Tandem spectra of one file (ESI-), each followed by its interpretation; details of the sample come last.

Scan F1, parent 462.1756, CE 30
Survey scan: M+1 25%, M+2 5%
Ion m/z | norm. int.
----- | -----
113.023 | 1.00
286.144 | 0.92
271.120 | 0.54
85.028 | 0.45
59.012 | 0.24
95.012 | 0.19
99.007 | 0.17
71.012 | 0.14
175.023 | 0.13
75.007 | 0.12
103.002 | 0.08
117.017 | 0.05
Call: Mass differences fit C6H8O6 to 286.144. Fragments with one fitting formula: 113.023 C5H5O3-, 103.002 C3H3O4-, 99.007 C4H3O3-, 95.012 C5H3O2-. Commonly read as 113.023 (hexuronic acid or hexose fragment), though other structures fit. Retention 6.7 min.

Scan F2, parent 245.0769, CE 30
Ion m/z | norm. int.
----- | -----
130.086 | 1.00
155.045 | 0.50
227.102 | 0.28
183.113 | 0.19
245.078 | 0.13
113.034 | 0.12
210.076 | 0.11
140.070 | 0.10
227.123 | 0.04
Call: Tentatively 5,6-Dihydrouridine, O=C1CCN(C2OC(CO)C(O)C2O)C(=O)N1 or a related isomer (C9H14N2O6, [M-H]-). The spectrum may be mixed. Retention 8.2 min.
Ranked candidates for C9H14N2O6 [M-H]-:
  33% 5,6-Dihydrouridine, O=C1CCN(C2OC(CO)C(O)C2O)C(=O)N1
  3% Imidazolidine-deoxycytidine, CC1(O)C(=O)NC(=O)N1C1CC(O)C(CO)O1
  64% other
Assigned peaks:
  m/z 113.034 C4H5N2O2-
  m/z 130.086 C6H12NO2-
  m/z 140.070 C7H10NO2-
  m/z 155.045 C6H7N2O3- (C3H6O3 lost)
  m/z 245.078 C9H13N2O6- (precursor)

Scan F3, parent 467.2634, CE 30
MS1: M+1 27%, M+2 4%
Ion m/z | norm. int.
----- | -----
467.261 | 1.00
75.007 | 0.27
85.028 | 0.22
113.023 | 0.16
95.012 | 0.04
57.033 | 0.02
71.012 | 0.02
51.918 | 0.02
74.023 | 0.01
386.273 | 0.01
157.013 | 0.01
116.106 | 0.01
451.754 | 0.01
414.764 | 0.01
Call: Fragments with one fitting formula: 113.023 C5H5O3-, 95.012 C5H3O2-. Commonly read as 113.023 (hexuronic acid or hexose fragment), though other structures fit. Retention 6.5 min.

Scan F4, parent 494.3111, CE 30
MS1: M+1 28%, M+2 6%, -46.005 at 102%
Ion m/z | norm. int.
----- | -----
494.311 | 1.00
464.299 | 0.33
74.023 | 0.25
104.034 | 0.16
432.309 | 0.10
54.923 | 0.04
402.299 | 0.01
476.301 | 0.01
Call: Mass differences fit CH2O to 464.299. Fragments with one fitting formula: 104.034 C3H6NO3-. Retention 6.7 min.

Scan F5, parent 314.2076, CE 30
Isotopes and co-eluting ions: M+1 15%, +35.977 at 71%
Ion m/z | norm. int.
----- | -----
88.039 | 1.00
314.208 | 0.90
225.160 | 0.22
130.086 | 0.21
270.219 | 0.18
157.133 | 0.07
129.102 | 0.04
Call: Fragments with one fitting formula: 157.133 C8H17N2O-, 88.039 C3H6NO2-. Formula candidates: C15H28N3O4- (48% of fragment height). Retention 6.7 min.

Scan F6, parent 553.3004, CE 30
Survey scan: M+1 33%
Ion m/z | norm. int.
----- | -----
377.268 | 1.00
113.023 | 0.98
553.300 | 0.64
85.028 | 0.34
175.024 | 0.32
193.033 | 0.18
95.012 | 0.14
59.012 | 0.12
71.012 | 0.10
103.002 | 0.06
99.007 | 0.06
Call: Composition C29H45O10-; not identified further. Class: Steroids and steroid derivatives. Retention 6.6 min.
Assigned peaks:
  m/z 59.012 C2H3O2-
  m/z 71.012 C3H3O2-
  m/z 85.028 C4H5O2-
  m/z 95.012 C5H3O2-
  m/z 99.007 C4H3O3-
  m/z 103.002 C3H3O4-
  m/z 113.023 C5H5O3-
  m/z 175.024 C6H7O6-
  m/z 193.033 C6H9O7-
  m/z 553.300 C29H45O10- (precursor)

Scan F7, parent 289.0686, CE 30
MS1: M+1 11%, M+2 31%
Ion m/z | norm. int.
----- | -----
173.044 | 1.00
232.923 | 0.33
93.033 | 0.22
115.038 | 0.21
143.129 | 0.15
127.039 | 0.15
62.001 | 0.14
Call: Fragments with one fitting formula: 127.039 C6H7O3-, 115.038 C5H7O3-. Retention 7.3 min.

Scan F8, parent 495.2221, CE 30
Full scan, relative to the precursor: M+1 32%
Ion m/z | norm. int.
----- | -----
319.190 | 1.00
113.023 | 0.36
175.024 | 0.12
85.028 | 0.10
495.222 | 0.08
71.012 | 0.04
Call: Mass differences fit C6H8O6 to 319.190. Fragments with one fitting formula: 113.023 C5H5O3-, 85.028 C4H5O2-. Commonly read as 113.023 (hexuronic acid or hexose fragment), though other structures fit. Formula candidates: C26H31N4O6- (89% of fragment height). Retention 6.9 min.

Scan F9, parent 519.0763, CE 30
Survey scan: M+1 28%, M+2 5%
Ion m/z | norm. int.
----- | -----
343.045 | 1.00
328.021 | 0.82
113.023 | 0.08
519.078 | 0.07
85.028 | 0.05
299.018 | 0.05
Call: C23H19O14-; most likely C23H20O14 as [M-H]-. No structure assigned. Retention 6.4 min.

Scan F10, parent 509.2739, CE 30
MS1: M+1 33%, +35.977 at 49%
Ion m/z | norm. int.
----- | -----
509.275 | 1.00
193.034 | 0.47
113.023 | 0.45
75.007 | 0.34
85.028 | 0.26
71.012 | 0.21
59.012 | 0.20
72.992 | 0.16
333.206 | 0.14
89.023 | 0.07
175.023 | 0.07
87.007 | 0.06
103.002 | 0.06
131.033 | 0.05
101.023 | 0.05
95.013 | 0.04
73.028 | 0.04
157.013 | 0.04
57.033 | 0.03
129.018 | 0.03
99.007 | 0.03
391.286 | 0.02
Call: Fragments with one fitting formula: 157.013 C6H5O5-, 113.023 C5H5O3-, 103.002 C3H3O4-, 101.023 C4H5O3-, 99.007 C4H3O3-, 95.013 C5H3O2-, 89.023 C3H5O3-, 87.007 C3H3O3-, 85.028 C4H5O2-, 73.028 C3H5O2-. Commonly read as 113.023 (hexuronic acid or hexose fragment), 89.023 (lactate), though other structures fit. Retention 6.8 min.

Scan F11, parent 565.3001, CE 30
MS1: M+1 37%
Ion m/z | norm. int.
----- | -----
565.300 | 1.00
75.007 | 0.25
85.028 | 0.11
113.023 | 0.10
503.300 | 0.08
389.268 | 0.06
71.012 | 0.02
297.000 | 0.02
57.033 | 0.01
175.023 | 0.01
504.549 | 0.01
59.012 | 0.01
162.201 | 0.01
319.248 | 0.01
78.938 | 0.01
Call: Fragments with one fitting formula: 113.023 C5H5O3-, 57.033 C3H5O-. Commonly read as 113.023 (hexuronic acid or hexose fragment), though other structures fit. Retention 6.6 min.

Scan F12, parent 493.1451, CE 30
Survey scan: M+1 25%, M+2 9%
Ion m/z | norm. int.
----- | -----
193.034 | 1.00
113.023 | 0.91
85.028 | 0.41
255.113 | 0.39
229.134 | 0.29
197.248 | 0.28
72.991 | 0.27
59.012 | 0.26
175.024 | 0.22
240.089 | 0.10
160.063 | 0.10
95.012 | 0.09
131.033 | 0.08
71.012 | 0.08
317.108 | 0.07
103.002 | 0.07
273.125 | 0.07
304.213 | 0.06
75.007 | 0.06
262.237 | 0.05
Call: Fragments with one fitting formula: 113.023 C5H5O3-, 103.002 C3H3O4-, 95.012 C5H3O2-, 85.028 C4H5O2-. Commonly read as 113.023 (hexuronic acid or hexose fragment), though other structures fit. Retention 6.8 min.

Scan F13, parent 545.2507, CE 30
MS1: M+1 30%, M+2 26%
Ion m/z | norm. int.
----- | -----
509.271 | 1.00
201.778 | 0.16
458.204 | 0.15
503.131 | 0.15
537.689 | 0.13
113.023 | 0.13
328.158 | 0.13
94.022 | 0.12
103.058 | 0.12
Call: Mass differences fit HCl to 509.271. Fragments with one fitting formula: 113.023 C5H5O3-. Retention 6.8 min.

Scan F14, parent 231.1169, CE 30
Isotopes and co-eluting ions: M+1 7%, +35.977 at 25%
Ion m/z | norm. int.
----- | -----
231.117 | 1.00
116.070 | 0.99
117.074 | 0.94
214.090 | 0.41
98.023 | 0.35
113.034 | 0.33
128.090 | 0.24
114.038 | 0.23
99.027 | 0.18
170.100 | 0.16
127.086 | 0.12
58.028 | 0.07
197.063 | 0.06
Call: Composition C9H16N3O4-; not identified further. What was isolated is the M+1 isotope of that ion. Retention 8.2 min.

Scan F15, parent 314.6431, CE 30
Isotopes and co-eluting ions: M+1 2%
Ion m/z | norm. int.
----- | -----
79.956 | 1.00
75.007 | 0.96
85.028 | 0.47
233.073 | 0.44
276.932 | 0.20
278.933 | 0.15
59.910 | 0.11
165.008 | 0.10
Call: Fragments with one fitting formula: 85.028 C4H5O2-, 75.007 C2H3O3-. Retention 6.9 min.

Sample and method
Sample origin: Homo sapiens
Acquired on: Thermo Q Exactive Plus Orbitrap
Time: time point 12
Method: HILIC, negative mode
Material: jejunum lumen supernatant
Sample: factor: Time point 12
Study: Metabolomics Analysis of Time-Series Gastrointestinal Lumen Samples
